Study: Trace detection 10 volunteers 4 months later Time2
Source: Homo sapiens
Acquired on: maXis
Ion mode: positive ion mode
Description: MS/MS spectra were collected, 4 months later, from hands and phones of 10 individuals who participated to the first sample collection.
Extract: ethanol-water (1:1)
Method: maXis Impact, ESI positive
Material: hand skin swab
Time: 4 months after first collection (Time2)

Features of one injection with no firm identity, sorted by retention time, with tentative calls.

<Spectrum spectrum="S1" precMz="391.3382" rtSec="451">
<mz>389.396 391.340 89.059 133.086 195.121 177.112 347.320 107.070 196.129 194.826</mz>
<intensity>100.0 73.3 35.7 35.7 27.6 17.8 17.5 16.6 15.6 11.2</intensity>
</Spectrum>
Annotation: Best ion formula, uncertain: C22H47O5+. A better scan would help confirm this.

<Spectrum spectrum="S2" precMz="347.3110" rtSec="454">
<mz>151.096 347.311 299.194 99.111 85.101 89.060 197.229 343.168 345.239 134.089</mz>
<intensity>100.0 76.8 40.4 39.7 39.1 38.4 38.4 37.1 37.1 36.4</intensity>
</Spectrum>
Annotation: The ion is C20H43O4+. A better scan would help confirm this. Much of the strong signal is not assigned to this ion.

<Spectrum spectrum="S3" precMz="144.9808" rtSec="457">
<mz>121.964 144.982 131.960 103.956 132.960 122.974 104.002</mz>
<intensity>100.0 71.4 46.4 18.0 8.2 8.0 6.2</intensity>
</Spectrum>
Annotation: Reads as inorganic or metal-containing ion.

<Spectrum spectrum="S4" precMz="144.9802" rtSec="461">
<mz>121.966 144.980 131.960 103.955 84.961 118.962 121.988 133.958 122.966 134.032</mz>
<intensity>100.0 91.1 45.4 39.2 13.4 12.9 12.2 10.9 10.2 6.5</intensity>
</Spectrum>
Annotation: Reads as inorganic or metal-containing ion.

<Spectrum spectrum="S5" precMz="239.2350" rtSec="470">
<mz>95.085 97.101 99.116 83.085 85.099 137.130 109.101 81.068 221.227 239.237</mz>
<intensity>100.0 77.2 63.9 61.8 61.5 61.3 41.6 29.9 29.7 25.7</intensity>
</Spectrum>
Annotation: Best ion formula, uncertain: C16H31O+.
Peak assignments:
  m/z 83.085 C6H11+ (loss of C10H20O)
  m/z 85.099 C6H13+ (loss of C10H18O)
  m/z 95.085 C7H11+ (loss of C9H20O)
  m/z 97.101 C7H13+ (loss of C9H18O)
  m/z 99.116 C7H15+ (loss of C9H16O)
  m/z 109.101 C8H13+ (loss of C8H18O)
  m/z 221.227 C16H29+ (loss of H2O)
  m/z 239.237 precursor

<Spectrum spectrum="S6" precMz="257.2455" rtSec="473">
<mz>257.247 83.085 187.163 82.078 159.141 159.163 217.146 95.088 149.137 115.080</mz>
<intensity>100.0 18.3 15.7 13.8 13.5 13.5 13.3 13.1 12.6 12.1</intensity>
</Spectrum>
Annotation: Best ion formula, uncertain: C16H33O2+. A better scan would help confirm this.

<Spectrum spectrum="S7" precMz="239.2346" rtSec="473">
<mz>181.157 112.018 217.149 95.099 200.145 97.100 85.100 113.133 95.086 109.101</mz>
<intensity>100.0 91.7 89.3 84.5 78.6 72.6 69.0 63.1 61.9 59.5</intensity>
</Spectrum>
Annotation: Best ion formula, uncertain: C16H31O+.
Peak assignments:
  m/z 85.100 C6H13+ (loss of C10H18O)
  m/z 95.086 C7H11+ (loss of C9H20O)
  m/z 97.100 C7H13+ (loss of C9H18O)
  m/z 109.101 C8H13+ (loss of C8H18O)
  m/z 113.133 C8H17+ (loss of C8H14O)
  m/z 181.157 C12H21O+ (loss of C4H10)

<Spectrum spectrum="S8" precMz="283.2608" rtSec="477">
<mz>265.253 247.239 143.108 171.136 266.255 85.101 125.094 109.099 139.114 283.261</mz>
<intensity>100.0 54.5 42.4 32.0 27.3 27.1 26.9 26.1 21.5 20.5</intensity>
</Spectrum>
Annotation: Best ion formula, uncertain: C18H35O2+.
Peak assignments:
  m/z 85.101 C6H13+ (loss of C12H22O2)
  m/z 109.099 C8H13+ (loss of C10H22O2)
  m/z 125.094 C8H13O+ (loss of C10H22O)
  m/z 143.108 C8H15O2+ (loss of C10H20)
  m/z 171.136 C10H19O2+ (loss of C8H16)
  m/z 247.239 C18H31+ (loss of 2 H2O)
  m/z 265.253 C18H33O+ (loss of H2O)
  m/z 283.261 precursor
